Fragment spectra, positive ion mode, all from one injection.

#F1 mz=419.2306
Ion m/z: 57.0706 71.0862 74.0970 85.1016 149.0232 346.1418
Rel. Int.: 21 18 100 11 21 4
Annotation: By mass alone: 149.0232 C8H5O3+, 85.1016 C6H13+, 74.0970 C4H12N+. Ranked ion formulas (unconfirmed): C24H32N2NaO3+, score 0.09. RT 5.8 min.

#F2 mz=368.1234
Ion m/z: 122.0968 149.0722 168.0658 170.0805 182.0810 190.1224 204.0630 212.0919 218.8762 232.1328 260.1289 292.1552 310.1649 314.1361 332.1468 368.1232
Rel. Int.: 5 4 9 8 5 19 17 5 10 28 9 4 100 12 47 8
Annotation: Ion C16H24ClNNaO5+, likely [M+Na]+ of C16H24ClNO5; structure open. Class: Carboxylic acids and derivatives. Estimated probability 0.79. RT 5.8 min.
Chance of each structure for C16H24ClNO5 [M+Na]+: COC(=O)C1(C(O)C2C=CCCC2)NC(=O)C(CCCl)C1(C)O, p=0.24; none of these, p=0.76
Assigned peaks: 122.0968 C8H12N+; 149.0722 C7H14ClO+; 168.0658 C8H10NO3+; 182.0810 C9H12NO3+; 190.1224 C12H16NO+; 204.0630 C9H11NNaO3+; 212.0919 C10H14NO4+; 232.1328 C14H18NO2+; 260.1289 C15H18NO3+; 292.1552 C16H22NO4+ loss of H2ClNaO; 310.1649 C16H24NO5+ loss of ClNa; 332.1468 C16H23NNaO5+ loss of HCl; 368.1232 C16H24ClNNaO5+ precursor

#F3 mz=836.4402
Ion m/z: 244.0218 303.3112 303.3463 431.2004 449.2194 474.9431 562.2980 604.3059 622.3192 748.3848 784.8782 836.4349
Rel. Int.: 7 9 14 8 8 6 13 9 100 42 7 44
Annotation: Ion C41H67NNaO15+, likely [M+Na]+ of C41H67NO15; structure open. Class: Carboxylic acids and derivatives. Estimated probability 0.82. RT 5.8 min.
Chance of each structure for C41H67NO15 [M+Na]+: CCCC(=O)OC1(C)CC(OC2C(C)OC(OC3C(CC=O)CC(C)C(O)C=CC=CCC(C)OC(=O)CC(OC(C)=O)C3OC)C(O)C2N(C)C)OC(C)C1O, p=0.05; Leucomycin V, 3-acetate 4B-butanoate, CCCC(=O)OC1C(C)OC(OC2C(C)OC(OC3C(CC=O)CC(C)C(O)C=CC=CCC(C)OC(=O)CC(OC(C)=O)C3OC)C(O)C2N(C)C)CC1(C)O, p=0.05; CCCC(=O)OC1C(C)OC(OC2C(C)OC(OC3C(CC=O)CC(C)C(OC(C)=O)C=CC=CCC(C)OC(=O)CC(O)C3OC)C(O)C2N(C)C)CC1(C)O, p=0.03; none of these, p=0.87
Assigned peaks: 244.0218 C10H7NNaO5+; 562.2980 C28H45NNaO9+; 622.3192 C30H49NNaO11+; 836.4349 C41H67NNaO15+ precursor

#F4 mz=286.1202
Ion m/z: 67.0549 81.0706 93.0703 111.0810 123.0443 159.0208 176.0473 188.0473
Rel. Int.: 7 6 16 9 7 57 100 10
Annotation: Ranked ion formulas (unconfirmed): C13H21NO4P+, score 0.74. Assuming C13H21NO4P+: peaks explained: 188.0473 C7H11NO3P+, 176.0473 C6H11NO3P+, 159.0208 C6H8O3P+, 111.0810 C7H11O+, 93.0703 C7H9+, 81.0706 C6H9+, 67.0549 C5H7+. RT 5.9 min.

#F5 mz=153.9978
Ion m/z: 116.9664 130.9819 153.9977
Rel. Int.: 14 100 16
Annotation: Likely inorganic or metal-containing ion. Estimated probability 0.80. RT 6.0 min.

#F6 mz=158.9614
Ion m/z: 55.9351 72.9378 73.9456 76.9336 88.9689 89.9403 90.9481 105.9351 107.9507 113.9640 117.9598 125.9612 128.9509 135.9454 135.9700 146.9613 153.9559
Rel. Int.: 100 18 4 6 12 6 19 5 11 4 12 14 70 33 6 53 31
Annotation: Likely inorganic or metal-containing ion. Estimated probability 0.80. RT 6.0 min.

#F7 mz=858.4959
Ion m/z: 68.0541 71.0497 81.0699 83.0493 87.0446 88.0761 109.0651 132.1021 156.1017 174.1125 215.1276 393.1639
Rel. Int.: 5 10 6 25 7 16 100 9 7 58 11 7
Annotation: By mass alone: 174.1125 C8H16NO3+, 156.1017 C8H14NO2+, 132.1021 C6H14NO2+, 109.0651 C7H9O+, 88.0761 C4H10NO+, 87.0446 C4H7O2+, 83.0493 C5H7O+, 81.0699 C6H9+, 71.0497 C4H7O+. RT 6.0 min.

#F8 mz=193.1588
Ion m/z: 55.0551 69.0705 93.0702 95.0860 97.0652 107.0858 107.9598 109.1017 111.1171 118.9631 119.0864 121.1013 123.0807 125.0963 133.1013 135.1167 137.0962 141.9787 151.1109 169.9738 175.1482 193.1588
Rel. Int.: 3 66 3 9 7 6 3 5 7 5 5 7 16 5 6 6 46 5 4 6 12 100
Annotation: [M+H]+ of C13H20O; best candidate, uncertain: Ionone, CC(=O)C=CC1C(C)=CCCC1(C)C. Estimated probability 0.56. RT 6.0 min.
Chance of each structure for C13H20O [M+H]+: Ionone, CC(=O)C=CC1C(C)=CCCC1(C)C, p=0.56; Cycloionone, CC1=CC=C2C(C)(C)CCCC2(C)O1, p=0.06; none of these, p=0.38
Assigned peaks: 55.0551 C4H7+; 69.0705 C5H9+; 93.0702 C7H9+; 95.0860 C7H11+ loss of C6H10O; 97.0652 C6H9O+ loss of C7H12; 107.0858 C8H11+ loss of C5H10O; 109.1017 C8H13+ loss of C5H8O; 111.1171 C8H15+ loss of C5H6O; 119.0864 C9H11+ loss of C4H10O; 121.1013 C9H13+ loss of C4H8O; 123.0807 C8H11O+ loss of C5H10; 125.0963 C8H13O+ loss of C5H8; 133.1013 C10H13+ loss of C3H8O; 135.1167 C10H15+ loss of C3H6O; 137.0962 C9H13O+ loss of C4H8; 175.1482 C13H19+ loss of H2O; 193.1588 C13H21O+ precursor

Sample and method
Mass spectrometer: Q Exactive HF
Preparation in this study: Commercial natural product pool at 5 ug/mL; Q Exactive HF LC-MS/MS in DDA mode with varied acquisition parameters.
Sample: material: commercial natural products pool; method: DDA, AGC target 1E5; dose: 5 ug/mL
Data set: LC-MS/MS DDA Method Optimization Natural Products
